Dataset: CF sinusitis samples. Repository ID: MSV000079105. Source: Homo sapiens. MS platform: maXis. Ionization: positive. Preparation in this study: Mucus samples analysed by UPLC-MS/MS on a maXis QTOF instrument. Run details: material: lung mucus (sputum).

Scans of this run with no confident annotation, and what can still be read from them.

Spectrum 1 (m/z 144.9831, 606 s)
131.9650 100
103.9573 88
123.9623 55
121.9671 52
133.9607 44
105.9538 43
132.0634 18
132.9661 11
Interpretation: Likely inorganic or metal-containing ion.

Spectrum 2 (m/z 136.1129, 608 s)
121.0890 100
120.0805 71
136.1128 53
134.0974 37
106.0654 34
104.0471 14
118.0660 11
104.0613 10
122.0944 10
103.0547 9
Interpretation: Unknown.

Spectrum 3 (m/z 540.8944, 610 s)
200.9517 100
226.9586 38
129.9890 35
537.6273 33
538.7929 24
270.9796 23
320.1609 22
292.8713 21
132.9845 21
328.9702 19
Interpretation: Likely inorganic or metal-containing ion.

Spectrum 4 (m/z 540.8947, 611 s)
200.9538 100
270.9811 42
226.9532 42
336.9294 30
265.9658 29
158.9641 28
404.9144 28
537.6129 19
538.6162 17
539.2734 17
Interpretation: Likely inorganic or metal-containing ion.

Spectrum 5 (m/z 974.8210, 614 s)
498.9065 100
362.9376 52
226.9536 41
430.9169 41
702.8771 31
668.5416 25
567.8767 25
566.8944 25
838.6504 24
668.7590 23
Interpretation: Tentative composition C63H108NO6+. This scan alone may not settle the call. Much of the strong signal is not assigned to this ion.

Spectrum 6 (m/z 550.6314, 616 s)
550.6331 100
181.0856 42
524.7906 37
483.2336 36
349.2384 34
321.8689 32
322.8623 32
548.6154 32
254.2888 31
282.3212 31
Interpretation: Likely inorganic or metal-containing ion.

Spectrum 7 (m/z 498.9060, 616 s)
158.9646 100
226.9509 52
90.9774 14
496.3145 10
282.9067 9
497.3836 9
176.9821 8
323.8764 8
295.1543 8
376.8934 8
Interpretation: Likely inorganic or metal-containing ion.

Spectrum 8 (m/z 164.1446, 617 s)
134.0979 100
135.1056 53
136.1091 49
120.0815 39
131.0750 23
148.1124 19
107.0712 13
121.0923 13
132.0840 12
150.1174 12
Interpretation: C11H18N+; most likely C11H17N as [M+H]+. No structure assigned. This scan alone may not settle the call.
Annotated peaks: 148.1124: C10H14N+ (CH4 lost) | 135.1056: C9H13N+• | 134.0979: C9H12N+ (C2H6 lost) | 120.0815: C8H10N+ (C3H8 lost)

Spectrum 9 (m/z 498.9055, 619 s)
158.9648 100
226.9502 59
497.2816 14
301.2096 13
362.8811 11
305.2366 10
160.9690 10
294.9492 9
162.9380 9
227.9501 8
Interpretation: Likely inorganic or metal-containing ion.

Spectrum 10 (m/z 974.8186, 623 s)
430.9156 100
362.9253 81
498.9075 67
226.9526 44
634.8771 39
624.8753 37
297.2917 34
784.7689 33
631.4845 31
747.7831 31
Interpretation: Tentative composition C63H108NO6+. This scan alone may not settle the call. Much of the strong signal is not assigned to this ion.

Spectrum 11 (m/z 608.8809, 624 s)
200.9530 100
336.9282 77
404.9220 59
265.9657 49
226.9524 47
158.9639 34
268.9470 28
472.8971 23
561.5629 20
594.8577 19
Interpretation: Likely inorganic or metal-containing ion.

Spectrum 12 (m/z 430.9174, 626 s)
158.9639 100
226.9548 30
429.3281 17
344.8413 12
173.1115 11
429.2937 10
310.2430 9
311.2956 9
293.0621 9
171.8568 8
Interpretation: Likely inorganic or metal-containing ion. This scan alone may not settle the call.

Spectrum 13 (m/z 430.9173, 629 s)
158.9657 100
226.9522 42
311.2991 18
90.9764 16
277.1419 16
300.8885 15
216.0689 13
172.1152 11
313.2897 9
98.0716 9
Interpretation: Likely inorganic or metal-containing ion. This scan alone may not settle the call.

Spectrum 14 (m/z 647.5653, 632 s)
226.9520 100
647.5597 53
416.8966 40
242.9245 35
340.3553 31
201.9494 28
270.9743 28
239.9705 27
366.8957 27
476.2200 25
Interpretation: Likely inorganic or metal-containing ion.

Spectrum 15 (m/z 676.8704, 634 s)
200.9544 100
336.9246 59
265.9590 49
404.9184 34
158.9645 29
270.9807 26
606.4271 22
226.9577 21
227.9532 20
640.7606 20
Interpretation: Likely inorganic or metal-containing ion.

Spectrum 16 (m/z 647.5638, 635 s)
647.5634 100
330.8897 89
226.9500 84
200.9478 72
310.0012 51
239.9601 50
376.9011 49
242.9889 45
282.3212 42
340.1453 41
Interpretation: Likely inorganic or metal-containing ion.

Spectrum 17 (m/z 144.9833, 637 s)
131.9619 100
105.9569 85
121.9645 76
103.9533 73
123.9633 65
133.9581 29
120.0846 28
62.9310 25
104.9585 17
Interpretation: Likely inorganic or metal-containing ion.

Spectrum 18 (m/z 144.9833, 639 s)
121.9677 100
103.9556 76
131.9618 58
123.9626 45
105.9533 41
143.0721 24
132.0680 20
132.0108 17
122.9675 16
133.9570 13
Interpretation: Likely inorganic or metal-containing ion.

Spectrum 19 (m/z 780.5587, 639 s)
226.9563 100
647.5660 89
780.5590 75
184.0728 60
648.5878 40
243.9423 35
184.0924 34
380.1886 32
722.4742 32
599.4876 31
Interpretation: Tentative composition C44H79NO8P+. Much of the strong signal is not assigned to this ion.

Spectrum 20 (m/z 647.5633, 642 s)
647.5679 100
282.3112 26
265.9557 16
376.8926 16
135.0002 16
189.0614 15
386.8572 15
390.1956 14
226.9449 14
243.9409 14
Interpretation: Likely inorganic or metal-containing ion.

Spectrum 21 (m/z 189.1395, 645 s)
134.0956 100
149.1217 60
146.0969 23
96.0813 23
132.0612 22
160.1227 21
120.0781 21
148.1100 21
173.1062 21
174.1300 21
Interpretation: Composition C12H17N2+; not identified further. This scan alone may not settle the call. Much of the strong signal is not assigned to this ion.

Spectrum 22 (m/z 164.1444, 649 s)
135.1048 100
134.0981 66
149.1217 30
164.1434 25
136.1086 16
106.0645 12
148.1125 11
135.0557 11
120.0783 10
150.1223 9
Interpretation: C11H18N+; most likely C11H17N as [M+H]+. No structure assigned. This scan alone may not settle the call.
Annotated peaks: 164.1434: C11H18N+ precursor | 148.1125: C10H14N+ (CH4 lost) | 135.1048: C9H13N+• | 134.0981: C9H12N+ (C2H6 lost)

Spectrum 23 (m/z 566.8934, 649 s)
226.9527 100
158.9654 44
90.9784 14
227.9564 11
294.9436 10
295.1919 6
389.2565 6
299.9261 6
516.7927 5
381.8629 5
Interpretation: Likely inorganic or metal-containing ion.

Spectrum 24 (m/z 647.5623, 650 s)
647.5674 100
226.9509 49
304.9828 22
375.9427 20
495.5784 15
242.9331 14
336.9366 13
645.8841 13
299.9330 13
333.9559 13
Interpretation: Likely inorganic or metal-containing ion.

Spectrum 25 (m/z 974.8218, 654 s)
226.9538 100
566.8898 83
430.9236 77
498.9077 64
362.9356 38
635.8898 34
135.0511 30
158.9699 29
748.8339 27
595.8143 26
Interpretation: Tentative composition C63H108NO6+. This scan alone may not settle the call. Much of the strong signal is not assigned to this ion.

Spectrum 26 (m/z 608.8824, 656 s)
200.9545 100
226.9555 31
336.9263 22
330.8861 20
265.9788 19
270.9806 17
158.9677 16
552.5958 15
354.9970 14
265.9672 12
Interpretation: Likely inorganic or metal-containing ion.

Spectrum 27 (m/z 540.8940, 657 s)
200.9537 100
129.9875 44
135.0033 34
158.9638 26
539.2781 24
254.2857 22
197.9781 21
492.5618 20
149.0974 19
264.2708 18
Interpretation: Likely inorganic or metal-containing ion.

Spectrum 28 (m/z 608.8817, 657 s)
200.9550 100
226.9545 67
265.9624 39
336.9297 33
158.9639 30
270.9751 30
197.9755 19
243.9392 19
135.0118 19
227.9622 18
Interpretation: Likely inorganic or metal-containing ion.

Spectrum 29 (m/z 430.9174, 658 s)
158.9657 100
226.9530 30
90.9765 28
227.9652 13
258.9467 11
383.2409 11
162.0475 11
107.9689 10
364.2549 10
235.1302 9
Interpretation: Likely inorganic or metal-containing ion.

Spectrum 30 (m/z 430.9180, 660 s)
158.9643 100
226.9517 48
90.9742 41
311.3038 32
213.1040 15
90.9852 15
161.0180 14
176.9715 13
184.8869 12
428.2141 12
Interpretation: Likely inorganic or metal-containing ion. This scan alone may not settle the call.
